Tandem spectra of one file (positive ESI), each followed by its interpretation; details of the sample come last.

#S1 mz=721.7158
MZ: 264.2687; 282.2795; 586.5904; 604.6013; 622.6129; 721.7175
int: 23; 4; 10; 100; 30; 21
Ranked ion formulas (unconfirmed): C46H93N2O3+ (score 0.29, explains 86%). RT = 504 s

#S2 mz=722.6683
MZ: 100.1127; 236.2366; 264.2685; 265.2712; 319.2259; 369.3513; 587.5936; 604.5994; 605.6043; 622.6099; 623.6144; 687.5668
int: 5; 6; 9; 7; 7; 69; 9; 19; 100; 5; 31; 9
annotation: C6H14N+; C16H30N+; C18H34N+; -; C20H31O3+; C27H45+; -; C40H78NO2+; C44H77+; C40H80NO3+; C44H79O+ (CH9NO4 lost); -
Best ion formula, uncertain: C45H88NO5+. RT = 506 s

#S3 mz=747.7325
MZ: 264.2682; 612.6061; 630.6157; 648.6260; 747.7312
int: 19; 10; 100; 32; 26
annotation: C18H34N+; -; C42H80NO2+; C42H82NO3+ (C6H13N lost); precursor
Tentatively the lipid Cer 48:3;O2 (C48H91NO3, [M+NH4]+). RT = 507 s

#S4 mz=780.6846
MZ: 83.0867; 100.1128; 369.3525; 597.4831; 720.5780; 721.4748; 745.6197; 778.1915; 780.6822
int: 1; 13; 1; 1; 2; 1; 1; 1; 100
Low-mass fragments fit 100.1128 C6H14N+, 83.0867 C6H11+. RT = 507 s

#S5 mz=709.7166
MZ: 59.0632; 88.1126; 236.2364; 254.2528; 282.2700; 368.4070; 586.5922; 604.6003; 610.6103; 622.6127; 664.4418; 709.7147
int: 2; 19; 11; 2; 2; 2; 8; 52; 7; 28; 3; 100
Ranked ion formulas (unconfirmed): C45H93N2O3+ (score 0.21, explains 44%). Low-mass fragments fit 88.1126 C5H14N+. RT = 509 s

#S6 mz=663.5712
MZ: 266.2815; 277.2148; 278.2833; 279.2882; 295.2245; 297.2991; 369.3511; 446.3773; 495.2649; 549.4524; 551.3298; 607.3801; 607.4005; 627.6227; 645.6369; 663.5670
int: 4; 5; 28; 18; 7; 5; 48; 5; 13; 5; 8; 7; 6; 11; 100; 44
Ion formula C45H75O3+; adduct and structure open. A better scan would help confirm this. Much of the strong signal is not assigned to this ion. RT = 511 s

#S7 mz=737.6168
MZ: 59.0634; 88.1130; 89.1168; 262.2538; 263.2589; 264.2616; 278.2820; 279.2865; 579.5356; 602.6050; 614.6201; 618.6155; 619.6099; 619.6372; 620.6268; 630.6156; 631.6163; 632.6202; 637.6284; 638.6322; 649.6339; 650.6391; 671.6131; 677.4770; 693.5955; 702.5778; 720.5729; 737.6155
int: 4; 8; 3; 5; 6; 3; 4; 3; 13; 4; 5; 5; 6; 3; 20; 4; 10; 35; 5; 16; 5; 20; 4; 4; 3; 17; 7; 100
Best ion formula, uncertain: C47H81N2O4+. This ion alone may not settle the call. RT = 511 s

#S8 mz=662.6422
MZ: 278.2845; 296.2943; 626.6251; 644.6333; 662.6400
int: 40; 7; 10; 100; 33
annotation: C19H36N+; C19H38NO+; C43H80NO+ (2 H2O lost); C43H82NO2+ (H2O lost); precursor
Tentatively the lipid Cer 43:2;O2 (C43H83NO3, [M+H]+). RT = 513 s

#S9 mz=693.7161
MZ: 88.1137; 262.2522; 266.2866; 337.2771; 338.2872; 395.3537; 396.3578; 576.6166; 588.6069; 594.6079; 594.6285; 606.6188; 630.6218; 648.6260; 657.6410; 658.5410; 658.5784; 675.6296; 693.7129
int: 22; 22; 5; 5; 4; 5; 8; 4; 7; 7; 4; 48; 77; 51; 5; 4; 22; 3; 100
Reads as inorganic or metal-containing ion. A better scan would help confirm this. RT = 513 s

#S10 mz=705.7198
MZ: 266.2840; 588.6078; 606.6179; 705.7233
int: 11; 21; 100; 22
Ranked ion formulas (unconfirmed): C46H93N2O2+ (score 0.41, explains 79%). RT = 513 s

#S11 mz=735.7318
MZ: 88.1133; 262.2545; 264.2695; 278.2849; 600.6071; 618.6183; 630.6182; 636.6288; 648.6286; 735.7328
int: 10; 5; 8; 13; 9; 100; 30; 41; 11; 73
Ranked ion formulas (unconfirmed): C47H95N2O3+ (score 0.31, explains 69%). RT = 514 s

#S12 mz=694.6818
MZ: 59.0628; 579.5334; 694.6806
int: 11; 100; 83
Reads as inorganic or metal-containing ion. RT = 517 s

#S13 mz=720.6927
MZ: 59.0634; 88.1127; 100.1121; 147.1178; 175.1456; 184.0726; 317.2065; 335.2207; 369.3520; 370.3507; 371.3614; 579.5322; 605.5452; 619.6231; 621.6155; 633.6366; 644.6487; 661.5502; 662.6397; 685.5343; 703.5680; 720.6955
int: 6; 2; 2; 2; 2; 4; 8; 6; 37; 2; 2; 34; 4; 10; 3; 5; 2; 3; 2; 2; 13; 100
Low-mass fragments fit 100.1121 C6H14N+, 88.1127 C5H14N+. RT = 517 s

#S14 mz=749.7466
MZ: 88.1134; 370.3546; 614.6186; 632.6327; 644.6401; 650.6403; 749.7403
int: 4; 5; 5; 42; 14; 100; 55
Ranked ion formulas (unconfirmed): C48H97N2O3+ (score 0.08, explains 39%). RT = 517 s

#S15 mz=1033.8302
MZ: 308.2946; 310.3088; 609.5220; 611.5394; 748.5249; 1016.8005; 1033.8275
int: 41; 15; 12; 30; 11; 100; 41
annotation: C20H38NO+; C20H40NO+; -; -; C43H75NO7P+; C61H111NO8P+ (NH3 lost); precursor
Best ion formula, uncertain: C61H114N2O8P+. RT = 518 s.
Structure candidates for C61H110NO8P [M+NH4]+, most likely first: CCC=CCC=CCC=CCC=CCC=CCCCCCCCCCCCCCCCCCCCCCC(=O)OCC(O)COP(=O)(O)OCCNC(=O)CCCCCCCCCC=CCCCCCC, p=14%; CCCCC=CCCCCCCCCCCCCOCC(COP(=O)(O)OCCNC(=O)CCCCCCCCCC=CCCCCCC)OC(=O)CCCC=CCC=CCC=CCC=CCCCCC, p=12%; not listed, p=74%

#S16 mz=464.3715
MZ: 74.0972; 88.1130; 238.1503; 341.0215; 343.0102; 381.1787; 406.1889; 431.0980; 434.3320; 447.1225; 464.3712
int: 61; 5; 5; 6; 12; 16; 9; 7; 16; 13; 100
Best ion formula, uncertain: C28H50NO4+. A better scan would help confirm this. RT = 518 s

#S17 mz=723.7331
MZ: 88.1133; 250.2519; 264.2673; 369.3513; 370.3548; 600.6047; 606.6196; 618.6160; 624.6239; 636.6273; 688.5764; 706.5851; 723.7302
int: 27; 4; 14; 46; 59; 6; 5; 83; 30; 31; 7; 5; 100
Ranked ion formulas (unconfirmed): C46H95N2O3+ (score 0.27, explains 49%). RT = 519 s

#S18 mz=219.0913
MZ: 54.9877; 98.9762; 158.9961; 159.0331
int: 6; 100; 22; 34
Reads as metal adduct ion. RT = 521 s

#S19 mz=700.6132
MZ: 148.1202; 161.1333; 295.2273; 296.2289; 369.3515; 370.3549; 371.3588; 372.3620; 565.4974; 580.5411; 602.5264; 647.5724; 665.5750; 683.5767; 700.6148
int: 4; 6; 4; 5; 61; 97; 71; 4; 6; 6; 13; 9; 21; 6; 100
Best ion formula, uncertain: C45H80NO4+. The selected precursor is its M+2 isotope peak. RT = 521 s

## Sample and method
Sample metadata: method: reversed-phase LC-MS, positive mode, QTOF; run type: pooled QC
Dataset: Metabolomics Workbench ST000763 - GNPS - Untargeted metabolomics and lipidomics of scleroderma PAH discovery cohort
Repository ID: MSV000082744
